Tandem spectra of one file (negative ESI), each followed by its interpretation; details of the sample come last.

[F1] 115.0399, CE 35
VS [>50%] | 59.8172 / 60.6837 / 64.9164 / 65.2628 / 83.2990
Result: Composition C5H7O3-; not identified further. This scan alone may not settle the call. Some main peaks are unassigned, so the spectrum may be mixed. The spectrum may be mixed. Retention 12.3 min.

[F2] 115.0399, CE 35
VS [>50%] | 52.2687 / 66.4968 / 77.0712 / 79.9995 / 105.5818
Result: Ion formula probably C5H7O3-. This scan alone may not settle the call. Some main peaks are unassigned, so the spectrum may be mixed. The spectrum may be mixed. Retention 12.4 min.

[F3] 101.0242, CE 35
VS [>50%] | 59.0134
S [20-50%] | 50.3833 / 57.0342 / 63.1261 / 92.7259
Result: Ion formula probably C4H5O3-. Retention 12.3 min.
Assigned peaks: 59.0134 C2H3O2- (C2H2O lost); 57.0342 C3H5O- (CO2 lost)

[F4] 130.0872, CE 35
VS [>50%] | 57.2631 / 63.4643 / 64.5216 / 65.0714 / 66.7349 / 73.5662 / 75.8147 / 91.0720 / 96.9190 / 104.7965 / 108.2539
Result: Ion formula probably C6H12NO2-. This scan alone may not settle the call. Some main peaks are unassigned, so the spectrum may be mixed. Retention 12.3 min.

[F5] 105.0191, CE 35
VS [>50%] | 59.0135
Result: Composition C3H5O4-; not identified further. This scan alone may not settle the call. Retention 12.4 min.
Assigned peaks: 59.0135 C2H3O2- (CH2O2 lost)

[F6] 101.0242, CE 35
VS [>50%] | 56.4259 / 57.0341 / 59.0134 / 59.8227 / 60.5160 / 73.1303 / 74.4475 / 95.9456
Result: Composition C4H5O3-; not identified further. This scan alone may not settle the call. Some main peaks are unassigned, so the spectrum may be mixed. Retention 12.4 min.

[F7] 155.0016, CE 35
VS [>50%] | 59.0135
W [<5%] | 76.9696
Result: Ion formula probably C3H7O5S-. This spectrum alone may not be enough to confirm it. Retention 12.4 min.
Assigned peaks: 59.0135 C2H3O2- (CH4O3S lost)
Candidates for C3H8O5S [M-H]-, with the chance of each: 45% LLQ, O=S(=O)(O)CC(O)CO; 3% 2,2-dihydroxypropane-1-sulfonic acid, CC(O)(O)CS(=O)(=O)O; 52% not listed

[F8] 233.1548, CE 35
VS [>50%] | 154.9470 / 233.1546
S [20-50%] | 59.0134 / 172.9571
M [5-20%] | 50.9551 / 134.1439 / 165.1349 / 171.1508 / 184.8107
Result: Ion formula probably C15H21O2-. This scan alone may not settle the call. Some main peaks are unassigned, so the spectrum may be mixed. Retention 12.3 min.

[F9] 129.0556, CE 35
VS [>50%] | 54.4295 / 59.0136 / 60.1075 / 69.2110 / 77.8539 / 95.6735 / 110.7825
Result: Ion formula probably C6H9O3-. This scan alone may not settle the call. Some main peaks are unassigned, so the spectrum may be mixed. Retention 12.3 min.

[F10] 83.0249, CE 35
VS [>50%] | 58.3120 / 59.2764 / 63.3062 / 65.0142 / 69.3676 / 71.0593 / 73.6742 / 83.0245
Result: Ion formula probably C3H3N2O-. This scan alone may not settle the call. Some main peaks are unassigned, so the spectrum may be mixed. Retention 12.4 min.

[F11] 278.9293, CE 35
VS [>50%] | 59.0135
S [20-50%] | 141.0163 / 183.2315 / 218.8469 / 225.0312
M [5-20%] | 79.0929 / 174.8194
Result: Likely salt cluster ion: C4H6O8ClNaK-. This scan alone may not settle the call. Retention 12.4 min.

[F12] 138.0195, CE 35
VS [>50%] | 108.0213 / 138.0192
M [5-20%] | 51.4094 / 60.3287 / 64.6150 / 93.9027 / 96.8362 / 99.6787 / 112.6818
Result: Composition C6H4NO3-; not identified further. This scan alone may not settle the call. Retention 12.4 min.

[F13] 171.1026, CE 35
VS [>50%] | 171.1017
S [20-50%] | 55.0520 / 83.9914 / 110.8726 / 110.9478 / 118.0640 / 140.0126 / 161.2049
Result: Ion formula probably C9H15O3-. Some main peaks are unassigned, so the spectrum may be mixed. Retention 12.3 min.

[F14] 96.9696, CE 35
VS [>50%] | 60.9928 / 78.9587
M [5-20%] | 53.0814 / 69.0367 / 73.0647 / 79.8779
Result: Likely formula CH3ClO3 ([M-H]-, ion CH2ClO3-). This scan alone may not settle the call. Retention 12.3 min.
Assigned peaks: 78.9587 CClO2- (H2O lost); 60.9928 CHO3- (HCl lost)
Candidates, with the chance of each: 19% chloromethanetriol, OC(O)(O)Cl as [M-H]-; 4% Carbonic acid, O=C(O)O as [M+Cl]-; 77% not listed

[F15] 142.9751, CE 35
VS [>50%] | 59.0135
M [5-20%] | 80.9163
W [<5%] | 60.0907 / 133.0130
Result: Ion formula probably C2H4ClO5-. This ion alone may not settle the call. The spectrum may be mixed. Retention 12.4 min.

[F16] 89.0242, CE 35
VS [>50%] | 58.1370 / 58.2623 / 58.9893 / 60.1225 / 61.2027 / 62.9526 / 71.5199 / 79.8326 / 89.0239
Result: Composition C3H5O3-; not identified further. Possibly formed in the source. Some main peaks are unassigned, so the spectrum may be mixed. Retention 12.4 min.

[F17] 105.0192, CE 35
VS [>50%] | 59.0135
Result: Composition C3H5O4-; not identified further. This scan alone may not settle the call. Retention 12.3 min.
Assigned peaks: 59.0135 C2H3O2- (CH2O2 lost)

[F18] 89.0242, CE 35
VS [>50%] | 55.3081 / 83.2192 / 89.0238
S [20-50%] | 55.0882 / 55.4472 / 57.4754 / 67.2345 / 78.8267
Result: Ion formula probably C3H5O3-. Possibly formed in the source. Some main peaks are unassigned, so the spectrum may be mixed. Retention 12.3 min.

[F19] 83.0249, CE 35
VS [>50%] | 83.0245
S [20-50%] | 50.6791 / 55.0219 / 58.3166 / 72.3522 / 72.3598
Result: Ion formula probably C3H3N2O-. This scan alone may not settle the call. Some main peaks are unassigned, so the spectrum may be mixed. Retention 12.3 min.

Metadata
Organism or sample type: Vibrio cholerae
Instrument: Thermo Fusion Orbitrap
Material: bacterial cells
Strain: N16961 background
Method: hilic neg
Sample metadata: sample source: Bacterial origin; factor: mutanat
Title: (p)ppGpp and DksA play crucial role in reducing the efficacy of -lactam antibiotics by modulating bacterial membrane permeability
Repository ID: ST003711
